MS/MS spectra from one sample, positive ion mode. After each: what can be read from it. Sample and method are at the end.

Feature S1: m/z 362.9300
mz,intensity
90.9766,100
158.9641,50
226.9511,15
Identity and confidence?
Probably not a sample metabolite as such: salt cluster ion, C2H9O10SNa6+. (p = 0.97). RT = 11.8 min

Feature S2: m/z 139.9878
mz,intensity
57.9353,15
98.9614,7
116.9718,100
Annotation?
Likely inorganic or metal-containing ion. (p = 0.80). RT = 11.1 min

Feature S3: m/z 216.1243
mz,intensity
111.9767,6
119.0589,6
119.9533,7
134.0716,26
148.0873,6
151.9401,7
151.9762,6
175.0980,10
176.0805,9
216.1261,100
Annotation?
Fragments with one fitting formula: 134.0716 C7H8N3+. RT = 11.7 min

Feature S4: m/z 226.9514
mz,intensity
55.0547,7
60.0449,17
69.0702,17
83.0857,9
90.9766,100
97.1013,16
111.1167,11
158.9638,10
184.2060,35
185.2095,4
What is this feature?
Probably not a sample metabolite as such: salt cluster ion, C3HO4F3Na3+. (p = 0.95). RT = 11.8 min

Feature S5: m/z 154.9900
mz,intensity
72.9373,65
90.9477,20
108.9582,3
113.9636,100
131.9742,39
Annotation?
Likely inorganic or metal-containing ion. (p = 0.80). RT = 11.9 min

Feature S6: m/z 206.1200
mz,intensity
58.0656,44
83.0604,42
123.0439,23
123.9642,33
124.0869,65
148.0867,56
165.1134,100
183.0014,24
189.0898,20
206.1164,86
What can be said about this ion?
Fragments with one fitting formula: 58.0656 C3H8N+. RT = 11.8 min

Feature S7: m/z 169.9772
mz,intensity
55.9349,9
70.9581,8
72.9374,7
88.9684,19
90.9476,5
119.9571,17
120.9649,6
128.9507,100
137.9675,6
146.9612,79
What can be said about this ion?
Likely inorganic or metal-containing ion. (p = 0.80). RT = 11.9 min

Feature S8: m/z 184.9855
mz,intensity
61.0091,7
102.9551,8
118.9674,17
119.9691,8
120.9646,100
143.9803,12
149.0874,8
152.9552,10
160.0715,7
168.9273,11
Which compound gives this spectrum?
Likely inorganic or metal-containing ion. (p = 0.80). RT = 11.0 min

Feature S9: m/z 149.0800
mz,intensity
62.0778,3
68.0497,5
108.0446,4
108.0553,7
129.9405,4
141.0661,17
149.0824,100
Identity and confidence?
Fragments with one fitting formula: 108.0553 C5H6N3+, 68.0497 C4H6N+. RT = 11.7 min

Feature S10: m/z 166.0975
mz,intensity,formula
84.0444,56,C4H6NO+ (loss of C4H6N2)
115.9646,23,
124.0871,45,C6H10N3+ (loss of C2H2O)
125.0822,64,
125.9719,5,
126.0663,13,C5H8N3O+ (loss of C3H4)
133.9749,6,
148.0867,16,C8H10N3+ (loss of H2O)
149.0706,18,C8H9N2O+ (loss of NH3)
166.0974,100,C8H12N3O+ precursor
What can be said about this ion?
Composition C8H12N3O+; not identified further. (p = 1.00). RT = 11.7 min

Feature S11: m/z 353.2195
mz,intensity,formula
124.0868,20,C6H10N3+
148.0867,13,C8H10N3+
230.1400,100,C12H16N5+
231.1432,5,
Identity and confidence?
Tentative composition C18H25N8+. This ion alone may not settle the call. (p = 0.71). RT = 11.9 min

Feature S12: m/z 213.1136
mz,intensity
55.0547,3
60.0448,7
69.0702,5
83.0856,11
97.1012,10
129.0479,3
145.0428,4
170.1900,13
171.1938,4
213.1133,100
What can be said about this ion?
Tentative composition C12H13N4+. This ion alone may not settle the call. RT = 11.8 min

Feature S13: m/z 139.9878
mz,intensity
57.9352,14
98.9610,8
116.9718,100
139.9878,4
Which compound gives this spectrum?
Likely inorganic or metal-containing ion. (p = 0.80). RT = 11.6 min

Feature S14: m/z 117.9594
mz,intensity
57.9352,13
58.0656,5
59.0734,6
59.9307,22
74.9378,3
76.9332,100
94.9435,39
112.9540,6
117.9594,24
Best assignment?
Likely inorganic or metal-containing ion. (p = 0.80). RT = 11.9 min

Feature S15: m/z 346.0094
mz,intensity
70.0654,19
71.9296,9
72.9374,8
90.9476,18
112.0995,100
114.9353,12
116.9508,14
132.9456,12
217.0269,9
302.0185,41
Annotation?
Probably not a sample metabolite as such: iron adduct ion, FeC10H14N2O8+. (p = 0.67). RT = 11.9 min

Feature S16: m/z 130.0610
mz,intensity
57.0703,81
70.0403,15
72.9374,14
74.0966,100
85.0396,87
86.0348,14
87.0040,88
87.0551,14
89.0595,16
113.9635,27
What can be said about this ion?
Precursor loses HNCO to 87.0551, CH3NO to 85.0396, C2H4O2 to 70.0403. Fragments with one fitting formula: 89.0595 C4H9O2+, 87.0551 C3H7N2O+, 85.0396 C3H5N2O+, 70.0403 C2H4N3+, 57.0703 C4H9+. RT = 11.7 min

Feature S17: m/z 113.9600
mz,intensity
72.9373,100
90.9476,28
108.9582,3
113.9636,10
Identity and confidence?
Likely inorganic or metal-containing ion. (p = 0.80). RT = 11.9 min

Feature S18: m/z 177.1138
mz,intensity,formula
58.0656,7,C3H8N+
91.0542,4,C7H7+ (loss of C2H6N4)
95.0605,5,C5H7N2+ (loss of C4H6N2)
119.0491,18,
135.0916,7,C8H11N2+ (loss of CH2N2)
136.0868,15,C7H10N3+ (loss of C2H3N)
137.0946,8,C7H11N3+•
150.1024,8,C8H12N3+ (loss of HCN)
160.0868,3,C9H10N3+ (loss of NH3)
177.1136,100,C9H13N4+ precursor
Best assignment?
Composition C9H13N4+; not identified further. (p = 0.93). RT = 11.8 min

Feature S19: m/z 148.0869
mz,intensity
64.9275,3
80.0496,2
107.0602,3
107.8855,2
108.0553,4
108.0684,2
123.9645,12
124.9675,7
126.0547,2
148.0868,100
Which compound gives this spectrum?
Likely formula C8H9N3 ([M+H]+, ion C8H10N3+). RT = 11.7 min

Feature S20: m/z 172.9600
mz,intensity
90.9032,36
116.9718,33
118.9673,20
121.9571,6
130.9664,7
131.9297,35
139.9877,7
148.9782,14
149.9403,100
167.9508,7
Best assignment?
Likely inorganic or metal-containing ion. (p = 0.80). RT = 11.9 min

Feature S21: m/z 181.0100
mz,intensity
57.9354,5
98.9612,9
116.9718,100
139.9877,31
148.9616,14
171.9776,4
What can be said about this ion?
Likely inorganic or metal-containing ion. (p = 0.80). RT = 11.3 min

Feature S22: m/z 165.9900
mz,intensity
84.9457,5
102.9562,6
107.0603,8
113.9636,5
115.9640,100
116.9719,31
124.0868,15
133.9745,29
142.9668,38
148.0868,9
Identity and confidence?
Likely inorganic or metal-containing ion. (p = 0.80). RT = 11.9 min

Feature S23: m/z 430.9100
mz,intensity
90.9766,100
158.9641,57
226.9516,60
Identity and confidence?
Likely inorganic or metal-containing ion. (p = 0.80). RT = 11.8 min

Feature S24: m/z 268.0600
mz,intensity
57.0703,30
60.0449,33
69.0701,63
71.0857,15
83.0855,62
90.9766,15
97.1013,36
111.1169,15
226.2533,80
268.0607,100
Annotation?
Fragments with one fitting formula: 83.0855 C6H11+, 71.0857 C5H11+, 69.0701 C5H9+, 60.0449 C2H6NO+, 57.0703 C4H9+. RT = 11.8 min

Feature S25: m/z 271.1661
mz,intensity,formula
90.9767,3,
124.0868,31,C6H10N3+
148.0869,32,C8H10N3+
172.0862,2,C10H10N3+ (loss of C4H9N3)
189.1136,16,C10H13N4+ (loss of C4H6N2)
213.1134,5,C12H13N4+ (loss of C2H6N2)
230.1396,22,C12H16N5+ (loss of C2H3N)
240.2314,2,
254.1401,8,C14H16N5+ (loss of NH3)
271.1661,100,C14H19N6+ precursor
What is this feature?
Tentative composition C14H19N6+. (p = 0.58). RT = 11.8 min

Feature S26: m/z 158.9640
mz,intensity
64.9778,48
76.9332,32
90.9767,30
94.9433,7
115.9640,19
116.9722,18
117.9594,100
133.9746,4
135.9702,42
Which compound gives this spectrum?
Likely inorganic or metal-containing ion. (p = 0.80). RT = 11.8 min

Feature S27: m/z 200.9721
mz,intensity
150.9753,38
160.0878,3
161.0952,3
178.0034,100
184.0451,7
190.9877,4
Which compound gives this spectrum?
Likely inorganic or metal-containing ion. This scan alone may not settle the call. (p = 0.78). RT = 11.8 min

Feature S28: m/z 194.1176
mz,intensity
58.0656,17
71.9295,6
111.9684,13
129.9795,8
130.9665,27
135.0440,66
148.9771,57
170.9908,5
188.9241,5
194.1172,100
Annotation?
Likely formula C11H16NO2 ([M]+, ion C11H16NO2+). RT = 11.9 min

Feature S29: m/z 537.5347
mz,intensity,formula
72.9180,6,
75.9116,6,
268.0456,7,
281.2948,24,C18H37N2+
282.2786,100,C18H36NO+
299.3032,11,
319.8385,7,
342.9825,7,
406.9810,7,
469.3704,6,
What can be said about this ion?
[M+H]+ of C34H68N2O2; a weak lead is N-[2-(hexadecanoylamino)ethyl]hexadecanamide, CCCCCCCCCCCCCCCC(=O)NCCNC(=O)CCCCCCCCCCCCCCC or something close to it. This scan alone may not settle the call. (p = 0.53). RT = 11.3 min.
Chance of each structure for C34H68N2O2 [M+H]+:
  N-[2-(hexadecanoylamino)ethyl]hexadecanamide, CCCCCCCCCCCCCCCC(=O)NCCNC(=O)CCCCCCCCCCCCCCC: 0.53
  not listed: 0.47

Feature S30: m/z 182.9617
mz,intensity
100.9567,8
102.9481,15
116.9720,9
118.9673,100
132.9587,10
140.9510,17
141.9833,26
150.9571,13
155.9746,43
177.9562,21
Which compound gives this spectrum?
Likely inorganic or metal-containing ion. (p = 0.80). RT = 11.8 min

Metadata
Organism: Mus musculus
Instrument: Q Exactive
Study design: Male C57BL/6N mice were immunized with heat-killed Mycobacterium vaccae or vehicle, then exposed to normal light:dark cycles or chronic disruption of rhythms, followed by acute social defeat or home cage control. Plasma metabolome was profiled by LC-MS/MS on day 64.
Sample metadata: treatment: heat-killed Mycobacterium vaccae immunization; social defeat: no (home cage control); time: day 64; strain: C57BL/6N; latitude and longitude as deposited: 40.10 N, 107.25 W; method: C18 reverse phase, positive mode, Q Exactive; setting: chronic disruption of rhythms; material: blood plasma
Dataset: ONR Primary - plasma
